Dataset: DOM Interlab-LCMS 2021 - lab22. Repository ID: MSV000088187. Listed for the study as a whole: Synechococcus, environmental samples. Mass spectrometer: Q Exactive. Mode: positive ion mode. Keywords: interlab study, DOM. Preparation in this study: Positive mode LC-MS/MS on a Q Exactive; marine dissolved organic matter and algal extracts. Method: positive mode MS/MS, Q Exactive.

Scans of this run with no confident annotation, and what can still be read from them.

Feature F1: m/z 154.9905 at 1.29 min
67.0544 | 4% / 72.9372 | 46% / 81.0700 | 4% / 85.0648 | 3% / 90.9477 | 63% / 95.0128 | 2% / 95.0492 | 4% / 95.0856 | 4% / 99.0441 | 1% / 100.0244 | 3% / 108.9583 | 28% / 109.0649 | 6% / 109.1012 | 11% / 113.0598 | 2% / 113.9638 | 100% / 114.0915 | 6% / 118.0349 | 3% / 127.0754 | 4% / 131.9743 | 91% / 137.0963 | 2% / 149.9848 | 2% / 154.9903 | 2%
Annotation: Reads as inorganic or metal-containing ion.

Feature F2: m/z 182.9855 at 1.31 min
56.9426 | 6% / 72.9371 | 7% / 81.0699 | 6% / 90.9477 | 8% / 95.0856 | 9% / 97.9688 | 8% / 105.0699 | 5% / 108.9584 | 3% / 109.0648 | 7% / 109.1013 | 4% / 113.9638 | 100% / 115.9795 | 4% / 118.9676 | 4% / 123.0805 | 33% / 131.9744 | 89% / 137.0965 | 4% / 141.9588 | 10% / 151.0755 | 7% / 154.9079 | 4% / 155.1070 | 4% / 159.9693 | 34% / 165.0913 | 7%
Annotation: Reads as inorganic or metal-containing ion. This scan alone may not settle the call.

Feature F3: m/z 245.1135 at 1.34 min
60.0643 | 1% / 66.9141 | 1% / 69.0699 | 2% C5H9+ / 71.0491 | 1% C4H7O+ / 81.0699 | 1% C6H9+ / 83.0855 | 3% C6H11+ / 93.0699 | 2% C7H9+ / 107.0855 | 2% C8H11+ / 114.9179 | 1% / 125.0599 | 2% C7H9O2+ / 135.1167 | 2% / 137.0713 | 1% C7H9N2O+ / 149.1326 | 8% / 182.0846 | 2% / 186.1000 | 23% / 194.8238 | 2% / 209.0926 | 3% C10H13N2O3+ (loss of 2 H2O) / 230.0901 | 13% C9H14N2O5+• / 231.1595 | 2% / 245.1133 | 100% C10H17N2O5+ (precursor)
Annotation: [M+H]+ of C10H16N2O5, probably Palythine, COC1=C(N)CC(O)(CO)CC1=NCC(=O)O. Likely class: Carboxylic acids and derivatives.
Structure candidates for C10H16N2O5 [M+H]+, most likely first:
Palythine, COC1=C(N)CC(O)(CO)CC1=NCC(=O)O: 73%
other: 27%

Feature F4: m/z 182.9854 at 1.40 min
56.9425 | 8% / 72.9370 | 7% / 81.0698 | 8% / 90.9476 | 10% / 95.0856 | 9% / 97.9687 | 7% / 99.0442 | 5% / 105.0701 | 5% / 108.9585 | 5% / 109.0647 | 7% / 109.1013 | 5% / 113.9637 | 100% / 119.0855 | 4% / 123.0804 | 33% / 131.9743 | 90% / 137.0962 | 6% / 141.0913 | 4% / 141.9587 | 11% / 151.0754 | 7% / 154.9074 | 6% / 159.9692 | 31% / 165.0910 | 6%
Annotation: Reads as inorganic or metal-containing ion. This scan alone may not settle the call.

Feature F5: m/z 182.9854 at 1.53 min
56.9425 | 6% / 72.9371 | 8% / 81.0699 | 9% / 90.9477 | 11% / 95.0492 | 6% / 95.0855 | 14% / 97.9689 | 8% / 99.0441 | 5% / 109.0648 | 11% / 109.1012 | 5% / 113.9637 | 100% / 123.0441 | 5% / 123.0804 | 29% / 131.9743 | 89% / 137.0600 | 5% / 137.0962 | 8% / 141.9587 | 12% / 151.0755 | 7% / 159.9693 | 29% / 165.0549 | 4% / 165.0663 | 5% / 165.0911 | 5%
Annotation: Reads as inorganic or metal-containing ion. This scan alone may not settle the call.

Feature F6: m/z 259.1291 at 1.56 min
52.9320 | 2% / 55.0741 | 2% / 63.9121 | 2% / 74.0600 | 4% C3H8NO+ / 81.0698 | 4% C6H9+ / 86.0599 | 2% C4H8NO+ / 97.0646 | 2% C6H9O+ / 110.0599 | 3% C6H8NO+ / 131.0854 | 2% C10H11+ / 137.9595 | 2% / 139.9875 | 2% / 149.1325 | 4% / 163.1480 | 4% / 167.1432 | 2% / 184.0843 | 15% C8H12N2O3+• / 213.0871 | 9% C9H13N2O4+ (loss of C2H6O) / 244.1051 | 18% C10H16N2O5+• / 259.1288 | 100% C11H19N2O5+ (precursor)
Annotation: C11H19N2O5+; most likely C11H18N2O5 as [M+H]+. No structure assigned. This scan alone may not settle the call.
Structure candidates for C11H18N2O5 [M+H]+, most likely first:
aplysiapalythine C, CN=C1CC(O)(CO)CC(NCC(=O)O)=C1OC: 26%
COC1=C(NC=C(O)CO)CC(O)(CO)CC1=N (in silico): 6%
other: 68%

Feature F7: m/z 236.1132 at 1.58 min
65.8904 | 3% / 84.0444 | 22% C4H6NO+ / 88.0395 | 6% C3H6NO2+ / 96.0445 | 8% C5H6NO+ / 98.0600 | 10% C5H8NO+ / 126.0549 | 82% C6H8NO2+ / 138.0549 | 100% C7H8NO2+ (loss of C2H10O4) / 142.0500 | 4% / 144.0656 | 35% C6H10NO3+ (loss of C3H8O3) / 158.0817 | 4% C7H12NO3+ (loss of C2H6O3) / 159.0653 | 4% C7H11O4+ (loss of C2H7NO2) / 168.0657 | 22% C8H10NO3+ (loss of CH8O3) / 186.0762 | 16% C8H12NO4+ (loss of CH6O2) / 204.0865 | 25% C8H14NO5+ (loss of CH4O) / 236.1142 | 6% C9H18NO6+ (precursor)
Annotation: Likely Methyl 2-acetamido-2-deoxy-glucopyranoside, COC1OC(CO)C(O)C(O)C1NC(C)=O or a close isomer (C9H17NO6, [M+H]+). Likely class: Organooxygen compounds.

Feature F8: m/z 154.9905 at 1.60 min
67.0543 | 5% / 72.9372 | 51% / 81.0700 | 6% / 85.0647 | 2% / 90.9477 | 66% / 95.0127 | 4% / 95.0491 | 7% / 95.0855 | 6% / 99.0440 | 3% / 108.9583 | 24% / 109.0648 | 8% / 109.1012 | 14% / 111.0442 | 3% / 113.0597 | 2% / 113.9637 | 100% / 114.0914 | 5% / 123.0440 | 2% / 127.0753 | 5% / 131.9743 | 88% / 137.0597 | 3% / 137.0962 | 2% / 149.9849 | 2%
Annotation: Reads as inorganic or metal-containing ion.

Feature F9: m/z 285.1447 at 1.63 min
50.8977 | 2% / 56.9691 | 3% / 95.0857 | 3% C7H11+ / 113.8706 | 3% / 133.9523 | 3% / 157.9225 | 3% / 192.1418 | 3% / 197.0924 | 12% C9H13N2O3+ (loss of C4H8O2) / 200.2475 | 3% / 224.1162 | 4% C11H16N2O3+• / 225.1236 | 4% C11H17N2O3+ from *N=C1CC(O)(CO)CC(NC=CC)=C1OC / 226.1309 | 4% C11H18N2O3+• / 239.1031 | 5% C11H15N2O4+ (loss of C2H6O) / 239.1396 | 5% C12H19N2O3+ (loss of CH2O2) / 252.1110 | 6% C12H16N2O4+• / 267.0977 | 4% / 270.1212 | 14% C12H18N2O5+• / 285.1443 | 100% C13H21N2O5+ (precursor)
Annotation: [M+H]+ of C13H20N2O5, probably Palythene, CC=CNC1=C(OC)C(=NCC(=O)O)CC(O)(CO)C1. Likely class: Carboxylic acids and derivatives.
Structure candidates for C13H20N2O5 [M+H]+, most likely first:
Palythene, CC=CNC1=C(OC)C(=NCC(=O)O)CC(O)(CO)C1: 72%
other: 28%

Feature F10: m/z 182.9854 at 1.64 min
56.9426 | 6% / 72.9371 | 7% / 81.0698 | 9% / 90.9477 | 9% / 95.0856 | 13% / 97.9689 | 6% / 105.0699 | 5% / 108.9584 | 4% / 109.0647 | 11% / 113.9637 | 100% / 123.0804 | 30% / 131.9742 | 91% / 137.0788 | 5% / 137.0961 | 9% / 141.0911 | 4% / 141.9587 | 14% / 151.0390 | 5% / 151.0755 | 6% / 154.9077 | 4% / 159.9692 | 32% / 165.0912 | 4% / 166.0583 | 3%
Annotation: Reads as inorganic or metal-containing ion. This scan alone may not settle the call.

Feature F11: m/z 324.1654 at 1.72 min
71.0493 | 8% C4H7O+ / 73.0649 | 9% C4H9O+ / 74.0601 | 37% C3H8NO+ / 85.0283 | 11% C4H5O2+ / 85.0648 | 8% C5H9O+ / 87.0441 | 36% C4H7O2+ / 98.0602 | 24% C5H8NO+ / 111.0443 | 9% C6H7O2+ / 113.0598 | 10% C6H9O2+ / 116.0707 | 27% C5H10NO2+ / 130.0864 | 97% C6H12NO2+ / 131.0704 | 14% C6H11O3+ / 145.0502 | 11% C6H9O4+ / 146.0605 | 8% C9H8NO+ / 146.0814 | 30% C6H12NO3+ / 160.0970 | 13% C7H14NO3+ / 242.1022 | 11% C11H16NO5+ (loss of C2H10O3) / 274.1287 | 33% C12H20NO6+ (loss of CH6O2) / 288.1448 | 12% C13H22NO6+ (loss of 2 H2O) / 292.1393 | 27% C12H22NO7+ (loss of CH4O) / 306.1553 | 71% C13H24NO7+ (loss of H2O) / 324.1651 | 100% C13H26NO8+ (precursor)
Annotation: Best ion formula, uncertain: C13H26NO8+. This scan alone may not settle the call.

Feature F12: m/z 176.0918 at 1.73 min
56.0498 | 8% C3H6N+ / 84.0444 | 100% C4H6NO+ (loss of C3H8O3) / 97.0077 | 6% / 98.0601 | 3% / 99.0441 | 2% / 106.9920 | 8% / 116.0707 | 72% C5H10NO2+ (loss of C2H4O2) / 125.0026 | 35% / 127.0391 | 3% / 144.0657 | 35% C6H10NO3+ (loss of CH4O) / 158.0029 | 3% / 158.0813 | 7% C7H12NO3+ (loss of H2O) / 159.0653 | 8% C7H11O4+ (loss of NH3) / 176.0918 | 8% C7H14NO4+ (precursor)
Annotation: Tentatively dimethyl 2-aminopentanedioate, COC(=O)CCC(N)C(=O)OC (C7H13NO4, [M+H]+). Likely class: Carboxylic acids and derivatives.
Structure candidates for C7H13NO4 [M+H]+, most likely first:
dimethyl 2-aminopentanedioate, COC(=O)CCC(N)C(=O)OC: 68%
other: 32%

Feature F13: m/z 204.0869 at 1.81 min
60.0447 | 9% C2H6NO+ / 69.0336 | 5% C4H5O+ / 76.0393 | 4% C2H6NO2+ / 83.0491 | 9% C5H7O+ / 84.0444 | 53% C4H6NO+ / 96.0444 | 5% C5H6NO+ / 97.0285 | 6% C5H5O2+ / 97.0647 | 4% C6H9O+ / 98.0600 | 20% C5H8NO+ / 99.0443 | 4% / 111.0441 | 15% C6H7O2+ (loss of C2H7NO3) / 126.0550 | 96% C6H8NO2+ (loss of C2H6O3) / 129.0548 | 5% C6H9O3+ (loss of C2H5NO2) / 137.0597 | 7% / 138.0550 | 100% C7H8NO2+ (loss of CH6O3) / 142.0502 | 8% C6H8NO3+ (loss of C2H6O2) / 144.0656 | 39% C6H10NO3+ (loss of C2H4O2) / 168.0656 | 20% C8H10NO3+ (loss of 2 H2O) / 181.0109 | 32% / 186.0761 | 8% C8H12NO4+ (loss of H2O) / 186.1124 | 5% / 204.0865 | 8% C8H14NO5+ (precursor)
Annotation: Likely N-acetylglucosamine, CC(=O)NC1C(O)OC(CO)C(O)C1O or a close isomer (C8H15NO6, [M+H-H2O]+).
Structure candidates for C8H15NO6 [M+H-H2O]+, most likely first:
N-acetylglucosamine, CC(=O)NC1C(O)OC(CO)C(O)C1O: 44%
N-Acetyl-D-Mannosamine, CC(=O)NC(C=O)C(O)C(O)C(O)CO: 5%
other: 51%

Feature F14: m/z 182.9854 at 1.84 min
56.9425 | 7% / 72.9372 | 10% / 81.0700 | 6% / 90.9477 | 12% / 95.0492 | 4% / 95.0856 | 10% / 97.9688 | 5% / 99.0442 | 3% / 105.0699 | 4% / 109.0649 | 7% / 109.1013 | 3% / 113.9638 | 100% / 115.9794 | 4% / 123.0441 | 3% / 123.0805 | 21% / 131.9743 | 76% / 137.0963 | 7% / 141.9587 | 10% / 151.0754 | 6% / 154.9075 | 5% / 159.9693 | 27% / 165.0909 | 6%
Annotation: Reads as inorganic or metal-containing ion. This scan alone may not settle the call.

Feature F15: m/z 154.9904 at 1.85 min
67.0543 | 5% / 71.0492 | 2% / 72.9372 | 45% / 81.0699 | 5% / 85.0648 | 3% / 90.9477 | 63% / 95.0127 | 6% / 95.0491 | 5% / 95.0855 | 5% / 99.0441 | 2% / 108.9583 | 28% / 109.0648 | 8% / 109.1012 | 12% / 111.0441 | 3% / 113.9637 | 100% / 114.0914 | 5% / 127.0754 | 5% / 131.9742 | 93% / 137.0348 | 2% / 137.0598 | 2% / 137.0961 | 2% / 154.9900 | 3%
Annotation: Reads as inorganic or metal-containing ion.

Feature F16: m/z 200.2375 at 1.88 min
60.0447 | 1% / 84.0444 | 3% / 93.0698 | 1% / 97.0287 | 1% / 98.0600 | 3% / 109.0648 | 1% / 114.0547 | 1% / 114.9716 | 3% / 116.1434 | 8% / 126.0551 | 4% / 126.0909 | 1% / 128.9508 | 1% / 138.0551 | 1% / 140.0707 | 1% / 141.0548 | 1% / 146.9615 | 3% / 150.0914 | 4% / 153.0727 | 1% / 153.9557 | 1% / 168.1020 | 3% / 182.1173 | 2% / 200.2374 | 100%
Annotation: Best ion formula, uncertain: C13H30N+.

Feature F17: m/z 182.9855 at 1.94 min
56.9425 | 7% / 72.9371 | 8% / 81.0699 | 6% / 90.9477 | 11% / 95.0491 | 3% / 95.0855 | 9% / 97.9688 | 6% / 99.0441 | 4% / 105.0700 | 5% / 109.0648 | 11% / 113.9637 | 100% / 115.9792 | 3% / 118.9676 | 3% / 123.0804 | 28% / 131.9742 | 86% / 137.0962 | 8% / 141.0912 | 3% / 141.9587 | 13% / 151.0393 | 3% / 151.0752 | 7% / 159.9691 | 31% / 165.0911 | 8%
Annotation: Reads as inorganic or metal-containing ion. This scan alone may not settle the call.

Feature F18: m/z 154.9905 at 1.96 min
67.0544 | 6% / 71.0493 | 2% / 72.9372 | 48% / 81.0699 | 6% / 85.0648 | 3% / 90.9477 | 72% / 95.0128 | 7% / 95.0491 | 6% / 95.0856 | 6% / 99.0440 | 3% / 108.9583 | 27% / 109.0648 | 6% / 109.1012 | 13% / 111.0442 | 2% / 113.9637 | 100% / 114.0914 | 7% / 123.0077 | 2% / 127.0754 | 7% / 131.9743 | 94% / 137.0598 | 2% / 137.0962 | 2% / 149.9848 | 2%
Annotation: Reads as inorganic or metal-containing ion.

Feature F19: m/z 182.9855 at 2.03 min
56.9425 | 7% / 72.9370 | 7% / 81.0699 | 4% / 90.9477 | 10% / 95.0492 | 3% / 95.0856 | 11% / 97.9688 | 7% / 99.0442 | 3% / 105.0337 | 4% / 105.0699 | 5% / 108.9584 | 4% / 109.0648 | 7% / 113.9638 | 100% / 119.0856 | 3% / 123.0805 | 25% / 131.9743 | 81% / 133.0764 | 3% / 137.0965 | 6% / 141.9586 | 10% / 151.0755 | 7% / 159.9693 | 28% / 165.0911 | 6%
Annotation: Reads as inorganic or metal-containing ion. This scan alone may not settle the call.

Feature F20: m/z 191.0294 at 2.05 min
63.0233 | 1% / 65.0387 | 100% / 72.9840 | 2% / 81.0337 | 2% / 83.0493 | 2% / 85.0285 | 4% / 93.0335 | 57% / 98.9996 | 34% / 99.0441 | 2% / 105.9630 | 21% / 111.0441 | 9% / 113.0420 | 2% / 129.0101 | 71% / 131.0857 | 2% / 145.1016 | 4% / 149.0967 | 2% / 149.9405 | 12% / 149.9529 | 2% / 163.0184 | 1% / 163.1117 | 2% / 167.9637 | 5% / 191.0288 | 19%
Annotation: Low-mass fragments fit 65.0387 C5H5+.

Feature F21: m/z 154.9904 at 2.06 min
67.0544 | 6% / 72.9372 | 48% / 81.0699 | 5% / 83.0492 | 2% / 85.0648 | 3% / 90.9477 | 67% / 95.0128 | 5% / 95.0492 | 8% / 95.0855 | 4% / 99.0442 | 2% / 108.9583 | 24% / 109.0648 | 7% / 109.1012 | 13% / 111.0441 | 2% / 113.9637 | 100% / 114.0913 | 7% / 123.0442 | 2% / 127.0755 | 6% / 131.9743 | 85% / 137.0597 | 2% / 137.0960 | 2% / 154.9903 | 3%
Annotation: Reads as inorganic or metal-containing ion.

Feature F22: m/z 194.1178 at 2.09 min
50.0036 | 1% / 54.9514 | 1% / 58.0654 | 11% C3H8N+ / 60.0435 | 1% / 66.0140 | 1% / 107.0491 | 1% / 111.9681 | 1% / 118.9544 | 2% / 129.9789 | 1% / 130.0166 | 2% / 134.0599 | 1% / 135.0441 | 46% C8H7O2+ (loss of C3H9N) / 142.9783 | 2% / 148.0757 | 2% / 152.0707 | 2% / 160.9885 | 1% / 170.9730 | 6% / 171.0263 | 9% / 176.0708 | 2% / 181.8731 | 1% / 194.1177 | 100% C11H16NO2+ (precursor)
Annotation: Best ion formula, uncertain: C11H16NO2+. This spectrum alone may not be enough to confirm it.
Structure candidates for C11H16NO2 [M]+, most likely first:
(4-carboxyphenyl)methyl-trimethylazanium, C[N+](C)(C)Cc1ccc(C(=O)O)cc1: 41%
(3-carboxyphenyl)methyl-trimethylazanium, C[N+](C)(C)Cc1cccc(C(=O)O)c1: 4%
other: 55%
